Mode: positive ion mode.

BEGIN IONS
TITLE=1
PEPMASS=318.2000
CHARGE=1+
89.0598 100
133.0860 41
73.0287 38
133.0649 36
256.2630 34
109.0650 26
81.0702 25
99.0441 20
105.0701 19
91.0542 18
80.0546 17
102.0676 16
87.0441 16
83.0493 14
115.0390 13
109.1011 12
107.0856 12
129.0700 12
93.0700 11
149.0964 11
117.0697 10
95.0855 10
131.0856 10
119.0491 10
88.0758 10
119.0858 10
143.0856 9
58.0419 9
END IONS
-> Fragments with one fitting formula: 143.0856 C11H11+, 131.0856 C10H11+, 129.0700 C10H9+, 119.0858 C9H11+, 117.0697 C9H9+, 115.0390 C5H7O3+, 109.1011 C8H13+, 109.0650 C7H9O+, 107.0856 C8H11+, 105.0701 C8H9+, 99.0441 C5H7O2+, 95.0855 C7H11+, 93.0700 C7H9+, 91.0542 C7H7+, 89.0598 C4H9O2+, 88.0758 C4H10NO+, 87.0441 C4H7O2+, 83.0493 C5H7O+, 81.0702 C6H9+, 73.0287 C3H5O2+. Commonly read as 91.0542 (benzyl or tropylium), 89.0598 (polyethylene glycol unit), though other structures fit. Observed at 209 s.

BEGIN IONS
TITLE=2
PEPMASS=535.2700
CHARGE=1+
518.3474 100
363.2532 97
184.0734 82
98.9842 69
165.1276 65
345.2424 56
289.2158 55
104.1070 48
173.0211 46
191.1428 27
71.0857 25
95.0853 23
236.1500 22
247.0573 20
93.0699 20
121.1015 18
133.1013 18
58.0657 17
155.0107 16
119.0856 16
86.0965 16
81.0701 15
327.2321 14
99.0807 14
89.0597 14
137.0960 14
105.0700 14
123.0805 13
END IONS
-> Fragments with one fitting formula: 165.1276 C11H17O+, 137.0960 C9H13O+, 123.0805 C8H11O+, 121.1015 C9H13+, 119.0856 C9H11+, 105.0700 C8H9+, 104.1070 C5H14NO+, 99.0807 C6H11O+, 95.0853 C7H11+, 93.0699 C7H9+, 89.0597 C4H9O2+, 86.0965 C5H12N+, 81.0701 C6H9+, 71.0857 C5H11+, 58.0657 C3H8N+. Commonly read as 104.1070 (choline), though other structures fit. Observed at 205 s.

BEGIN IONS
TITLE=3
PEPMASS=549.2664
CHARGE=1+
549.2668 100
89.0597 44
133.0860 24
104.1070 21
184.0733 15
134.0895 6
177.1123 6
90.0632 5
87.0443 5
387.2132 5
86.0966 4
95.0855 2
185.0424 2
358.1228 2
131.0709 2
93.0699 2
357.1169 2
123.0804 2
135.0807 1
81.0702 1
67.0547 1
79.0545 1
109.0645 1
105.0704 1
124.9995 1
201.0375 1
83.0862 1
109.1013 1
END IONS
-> Neutral losses: C6H10O5 to 387.2132. Fragments with one fitting formula: 104.1070 C5H14NO+, 89.0597 C4H9O2+, 87.0443 C4H7O2+, 86.0966 C5H12N+. Commonly read as 104.1070 (choline), 89.0597 (polyethylene glycol unit), though other structures fit. Observed at 201 s.

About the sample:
Source given for the study: environmental samples
Acquired on: Q Exactive
Preparation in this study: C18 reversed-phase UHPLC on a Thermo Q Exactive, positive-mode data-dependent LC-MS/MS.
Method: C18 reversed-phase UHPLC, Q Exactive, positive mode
Dataset: EMP 500 Metabolomics
Tags: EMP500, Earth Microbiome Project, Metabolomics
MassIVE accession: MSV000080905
